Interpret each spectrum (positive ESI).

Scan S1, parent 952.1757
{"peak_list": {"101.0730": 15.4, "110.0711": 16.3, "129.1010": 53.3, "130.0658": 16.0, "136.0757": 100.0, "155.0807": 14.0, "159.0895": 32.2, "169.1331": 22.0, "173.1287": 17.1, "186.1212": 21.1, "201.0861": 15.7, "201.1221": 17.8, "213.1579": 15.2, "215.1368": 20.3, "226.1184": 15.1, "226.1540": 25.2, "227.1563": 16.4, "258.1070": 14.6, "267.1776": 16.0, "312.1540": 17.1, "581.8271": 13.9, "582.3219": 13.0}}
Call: Fragments with one fitting formula: 130.0658 C9H8N+. No confident formula. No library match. tR 330 s.

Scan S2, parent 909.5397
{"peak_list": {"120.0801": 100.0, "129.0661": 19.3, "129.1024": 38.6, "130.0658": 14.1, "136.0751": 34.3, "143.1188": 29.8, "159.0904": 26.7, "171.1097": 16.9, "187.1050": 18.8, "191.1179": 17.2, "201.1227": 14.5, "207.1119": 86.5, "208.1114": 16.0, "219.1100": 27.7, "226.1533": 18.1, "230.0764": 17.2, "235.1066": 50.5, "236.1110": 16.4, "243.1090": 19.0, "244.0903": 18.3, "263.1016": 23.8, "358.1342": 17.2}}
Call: Fragments with one fitting formula: 130.0658 C9H8N+. No confident formula. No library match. tR 332 s.

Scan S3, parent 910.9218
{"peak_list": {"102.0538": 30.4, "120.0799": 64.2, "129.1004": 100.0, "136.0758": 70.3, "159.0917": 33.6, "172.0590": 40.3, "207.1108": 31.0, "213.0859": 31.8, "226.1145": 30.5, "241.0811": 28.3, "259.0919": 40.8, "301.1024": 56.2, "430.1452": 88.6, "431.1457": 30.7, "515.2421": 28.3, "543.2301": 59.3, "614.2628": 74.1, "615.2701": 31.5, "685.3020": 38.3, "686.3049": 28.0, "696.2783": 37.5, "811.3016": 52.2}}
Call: Fragments with one fitting formula: 136.0758 C8H10NO+, 102.0538 C4H8NO2+. No confident formula. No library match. tR 337 s.

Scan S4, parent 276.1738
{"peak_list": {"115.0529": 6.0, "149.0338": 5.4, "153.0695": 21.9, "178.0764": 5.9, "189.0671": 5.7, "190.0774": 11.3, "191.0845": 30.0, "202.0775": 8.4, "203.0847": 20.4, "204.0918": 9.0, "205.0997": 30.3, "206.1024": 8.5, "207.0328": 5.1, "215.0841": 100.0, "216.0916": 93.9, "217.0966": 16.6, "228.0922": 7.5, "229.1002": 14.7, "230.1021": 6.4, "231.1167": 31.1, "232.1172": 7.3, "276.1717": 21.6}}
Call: Mass differences fit C2H7N to 231.1167. Peaks explained: 231.1167 C18H15+, 205.0997 C16H13+, 203.0847 C16H11+, 191.0845 C15H11+, 153.0695 C12H9+, 115.0529 C9H7+. Ion formula C20H22N+; adduct and structure open. Estimated probability 1.00. tR 350 s.

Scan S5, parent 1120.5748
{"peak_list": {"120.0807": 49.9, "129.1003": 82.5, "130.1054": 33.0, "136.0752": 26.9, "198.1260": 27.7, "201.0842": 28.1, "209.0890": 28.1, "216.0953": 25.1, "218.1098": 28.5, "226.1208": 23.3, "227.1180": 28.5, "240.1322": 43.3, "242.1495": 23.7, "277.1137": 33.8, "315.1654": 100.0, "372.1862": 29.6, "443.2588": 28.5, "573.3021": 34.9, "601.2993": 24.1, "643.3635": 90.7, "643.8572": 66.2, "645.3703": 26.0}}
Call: No confident formula. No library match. tR 351 s.

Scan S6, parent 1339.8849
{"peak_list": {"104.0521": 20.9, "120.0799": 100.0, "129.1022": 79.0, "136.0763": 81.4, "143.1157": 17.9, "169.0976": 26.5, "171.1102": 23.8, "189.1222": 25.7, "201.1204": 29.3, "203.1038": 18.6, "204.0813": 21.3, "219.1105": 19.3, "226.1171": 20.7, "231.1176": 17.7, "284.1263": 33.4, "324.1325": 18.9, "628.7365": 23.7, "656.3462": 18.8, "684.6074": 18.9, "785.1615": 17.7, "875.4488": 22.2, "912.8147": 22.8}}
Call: Fragments with one fitting formula: 136.0763 C8H10NO+. No confident formula. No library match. tR 392 s.

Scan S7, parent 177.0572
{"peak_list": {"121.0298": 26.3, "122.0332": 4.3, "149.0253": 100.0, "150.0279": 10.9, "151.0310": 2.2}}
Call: Mass differences fit C2H4 to 149.0253. Candidate ion formulas, none certain: C7H13O3S+ (score 0.09, explains 28%). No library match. tR 402 s.

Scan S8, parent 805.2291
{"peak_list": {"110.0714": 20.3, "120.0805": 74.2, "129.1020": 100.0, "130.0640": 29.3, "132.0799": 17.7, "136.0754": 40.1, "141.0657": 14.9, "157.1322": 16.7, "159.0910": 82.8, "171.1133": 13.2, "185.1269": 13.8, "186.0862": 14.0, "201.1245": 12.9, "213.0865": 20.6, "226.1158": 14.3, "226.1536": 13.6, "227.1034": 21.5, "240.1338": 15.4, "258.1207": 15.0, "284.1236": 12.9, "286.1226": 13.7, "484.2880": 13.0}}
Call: Fragments with one fitting formula: 159.0910 C10H11N2+, 132.0799 C9H10N+. No confident formula. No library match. tR 422 s.

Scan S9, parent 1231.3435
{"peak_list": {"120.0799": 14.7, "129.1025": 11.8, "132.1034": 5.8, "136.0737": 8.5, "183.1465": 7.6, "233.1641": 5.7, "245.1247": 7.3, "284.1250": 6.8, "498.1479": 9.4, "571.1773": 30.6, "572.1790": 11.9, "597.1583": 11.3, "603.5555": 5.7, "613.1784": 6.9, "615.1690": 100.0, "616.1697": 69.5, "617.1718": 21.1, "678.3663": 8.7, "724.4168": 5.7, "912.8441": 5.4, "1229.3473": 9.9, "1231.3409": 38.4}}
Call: No confident formula. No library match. tR 436 s.

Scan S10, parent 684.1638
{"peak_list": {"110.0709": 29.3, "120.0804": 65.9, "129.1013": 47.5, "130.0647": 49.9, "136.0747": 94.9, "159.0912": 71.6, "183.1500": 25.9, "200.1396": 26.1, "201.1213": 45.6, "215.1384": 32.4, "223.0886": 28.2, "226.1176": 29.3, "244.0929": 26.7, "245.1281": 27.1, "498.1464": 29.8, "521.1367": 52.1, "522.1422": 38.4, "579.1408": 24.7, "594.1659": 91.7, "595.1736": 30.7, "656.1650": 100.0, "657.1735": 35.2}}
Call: Mass differences fit CO to 656.1650. Fragments with one fitting formula: 130.0647 C9H8N+. No confident formula. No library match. tR 438 s.

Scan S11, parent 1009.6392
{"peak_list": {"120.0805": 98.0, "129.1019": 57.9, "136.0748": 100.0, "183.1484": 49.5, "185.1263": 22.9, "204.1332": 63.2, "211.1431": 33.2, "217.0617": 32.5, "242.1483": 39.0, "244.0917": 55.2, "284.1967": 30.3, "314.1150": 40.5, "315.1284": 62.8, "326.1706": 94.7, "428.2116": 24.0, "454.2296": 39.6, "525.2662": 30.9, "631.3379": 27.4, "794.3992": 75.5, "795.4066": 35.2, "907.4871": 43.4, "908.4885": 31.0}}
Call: No confident formula. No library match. tR 444 s.

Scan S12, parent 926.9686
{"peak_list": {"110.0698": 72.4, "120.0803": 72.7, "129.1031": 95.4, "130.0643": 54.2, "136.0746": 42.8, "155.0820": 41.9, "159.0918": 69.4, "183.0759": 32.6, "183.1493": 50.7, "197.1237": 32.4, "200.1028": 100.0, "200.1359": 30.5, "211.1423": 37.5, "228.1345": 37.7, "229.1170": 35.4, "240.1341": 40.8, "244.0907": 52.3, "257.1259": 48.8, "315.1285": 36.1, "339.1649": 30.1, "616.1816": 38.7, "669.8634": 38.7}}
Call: Fragments with one fitting formula: 130.0643 C9H8N+. No confident formula. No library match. tR 448 s.

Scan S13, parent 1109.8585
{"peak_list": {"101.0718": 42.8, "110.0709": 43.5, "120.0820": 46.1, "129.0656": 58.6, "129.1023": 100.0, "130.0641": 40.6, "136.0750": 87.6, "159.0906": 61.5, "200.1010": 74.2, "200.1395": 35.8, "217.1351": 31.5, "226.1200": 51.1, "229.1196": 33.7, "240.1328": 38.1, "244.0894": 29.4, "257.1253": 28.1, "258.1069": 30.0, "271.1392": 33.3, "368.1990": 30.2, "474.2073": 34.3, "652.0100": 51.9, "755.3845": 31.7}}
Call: Fragments with one fitting formula: 159.0906 C10H11N2+, 130.0641 C9H8N+, 101.0718 C4H9N2O+. No confident formula. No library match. tR 457 s.

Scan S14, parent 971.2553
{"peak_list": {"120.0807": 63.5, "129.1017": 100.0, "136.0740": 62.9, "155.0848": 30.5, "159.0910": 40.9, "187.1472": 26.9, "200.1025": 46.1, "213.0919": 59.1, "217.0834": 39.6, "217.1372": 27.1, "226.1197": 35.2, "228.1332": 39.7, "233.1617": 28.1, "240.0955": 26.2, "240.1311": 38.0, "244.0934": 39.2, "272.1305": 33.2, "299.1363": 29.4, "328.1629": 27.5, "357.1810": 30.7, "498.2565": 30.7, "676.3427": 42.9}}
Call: Fragments with one fitting formula: 159.0910 C10H11N2+, 155.0848 C12H11+. No confident formula. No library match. tR 462 s.

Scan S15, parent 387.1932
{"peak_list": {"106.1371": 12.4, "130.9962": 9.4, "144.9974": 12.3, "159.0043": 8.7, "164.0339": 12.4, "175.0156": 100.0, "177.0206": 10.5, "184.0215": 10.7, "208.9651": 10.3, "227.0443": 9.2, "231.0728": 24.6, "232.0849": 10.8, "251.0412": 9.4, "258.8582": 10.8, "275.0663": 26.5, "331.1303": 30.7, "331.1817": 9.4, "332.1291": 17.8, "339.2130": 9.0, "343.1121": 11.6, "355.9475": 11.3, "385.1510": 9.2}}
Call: Mass differences fit C4H8 to 331.1303. Ion formula probably C21H27N2O5+. This scan alone may not settle the call. Much of the strong signal is not assigned to this ion. tR 463 s.

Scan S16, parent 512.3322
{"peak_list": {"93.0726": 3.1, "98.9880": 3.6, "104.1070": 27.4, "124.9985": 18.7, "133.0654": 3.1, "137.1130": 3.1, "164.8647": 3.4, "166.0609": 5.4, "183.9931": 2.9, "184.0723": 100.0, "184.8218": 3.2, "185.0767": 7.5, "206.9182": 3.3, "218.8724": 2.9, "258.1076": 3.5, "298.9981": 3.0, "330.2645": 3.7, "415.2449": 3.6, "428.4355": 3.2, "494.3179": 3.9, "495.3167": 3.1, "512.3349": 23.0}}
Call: Fragment formulas: 184.0723 C5H15NO4P+, 104.1070 C5H14NO+. Tentatively the lipid LPC 16:0;O (C24H50NO8P, [M+H]+). Estimated probability 0.79. tR 483 s.

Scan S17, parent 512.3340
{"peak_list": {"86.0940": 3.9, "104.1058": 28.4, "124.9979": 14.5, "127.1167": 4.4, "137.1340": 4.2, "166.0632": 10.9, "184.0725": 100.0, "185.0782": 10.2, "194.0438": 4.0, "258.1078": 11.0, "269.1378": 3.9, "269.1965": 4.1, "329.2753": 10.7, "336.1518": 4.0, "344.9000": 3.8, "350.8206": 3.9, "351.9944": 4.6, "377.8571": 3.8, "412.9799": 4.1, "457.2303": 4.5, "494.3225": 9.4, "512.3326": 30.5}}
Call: Fragments: 258.1078 C8H21NO6P+, 184.0725 C5H15NO4P+, 166.0632 C5H13NO3P+, 104.1058 C5H14NO+. Likely formula C24H50NO8P ([M+H]+, ion C24H51NO8P+). Class: Glycerophospholipids. Estimated probability 0.80. tR 484 s.

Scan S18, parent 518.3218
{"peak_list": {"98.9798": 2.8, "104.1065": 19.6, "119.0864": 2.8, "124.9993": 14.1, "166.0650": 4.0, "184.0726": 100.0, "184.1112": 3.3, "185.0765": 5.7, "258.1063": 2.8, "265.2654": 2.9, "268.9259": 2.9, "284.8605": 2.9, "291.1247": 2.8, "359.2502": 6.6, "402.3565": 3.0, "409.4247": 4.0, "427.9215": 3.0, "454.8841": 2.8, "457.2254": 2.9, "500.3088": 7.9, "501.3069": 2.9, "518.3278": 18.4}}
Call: Peaks explained: 184.0726 C5H15NO4P+, 124.9993 C2H6O4P+, 104.1065 C5H14NO+. Likely formula C26H48NO7P ([M+H]+, ion C26H49NO7P+). Class: Glycerophospholipids. Estimated probability 0.79. tR 484 s.

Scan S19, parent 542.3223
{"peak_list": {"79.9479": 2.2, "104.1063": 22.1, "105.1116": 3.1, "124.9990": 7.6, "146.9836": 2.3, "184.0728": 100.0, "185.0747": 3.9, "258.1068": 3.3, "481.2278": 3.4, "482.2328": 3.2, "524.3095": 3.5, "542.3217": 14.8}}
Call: Peaks explained: 184.0728 C5H15NO4P+, 104.1063 C5H14NO+. Probably LPC 20:5, C28H48NO7P, as [M+H]+. Estimated probability 0.80. tR 488 s.

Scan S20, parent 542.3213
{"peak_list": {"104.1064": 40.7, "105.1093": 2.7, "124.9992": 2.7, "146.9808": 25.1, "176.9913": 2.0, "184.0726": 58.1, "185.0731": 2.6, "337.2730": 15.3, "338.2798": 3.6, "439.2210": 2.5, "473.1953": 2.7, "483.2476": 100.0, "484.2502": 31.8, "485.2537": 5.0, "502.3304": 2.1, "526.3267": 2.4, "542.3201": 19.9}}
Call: Mass differences fit C3H9N to 483.2476. Fragments: 483.2476 C23H41NaO7P+, 337.2730 C21H37O3+, 146.9808 C2H5NaO4P+, 104.1064 C5H14NO+. Probably LPC 18:2, C26H50NO7P, as [M+Na]+. Estimated probability 0.81. tR 508 s.

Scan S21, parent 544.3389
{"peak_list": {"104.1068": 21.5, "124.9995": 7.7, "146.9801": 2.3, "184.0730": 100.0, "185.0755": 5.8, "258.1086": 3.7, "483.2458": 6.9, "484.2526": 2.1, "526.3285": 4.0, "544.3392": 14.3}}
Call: Fragment formulas: 184.0730 C5H15NO4P+, 124.9995 C2H6O4P+, 104.1068 C5H14NO+. Probably LPC 20:4, C28H50NO7P, as [M+H]+. Estimated probability 0.89. tR 512 s.

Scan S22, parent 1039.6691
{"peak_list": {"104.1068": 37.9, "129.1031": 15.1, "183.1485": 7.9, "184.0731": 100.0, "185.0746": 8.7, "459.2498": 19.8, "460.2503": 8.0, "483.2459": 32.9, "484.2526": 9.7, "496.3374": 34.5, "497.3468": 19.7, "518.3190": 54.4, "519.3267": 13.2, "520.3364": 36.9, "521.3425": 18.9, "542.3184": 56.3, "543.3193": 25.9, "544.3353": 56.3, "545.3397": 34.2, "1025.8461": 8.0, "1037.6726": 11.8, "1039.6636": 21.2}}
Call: Tentatively the lipid LPC 18:2 (C26H50NO7P, [2M+H]+). Another ion of the same compound would help confirm this. Estimated probability 0.50. tR 512 s.

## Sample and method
Source: Homo sapiens
Acquired on: maXis
This injection: material: gastrointestinal mucosal biopsy or stool; method: aqueous extract, maXis
Data set: Human dataset
Accession: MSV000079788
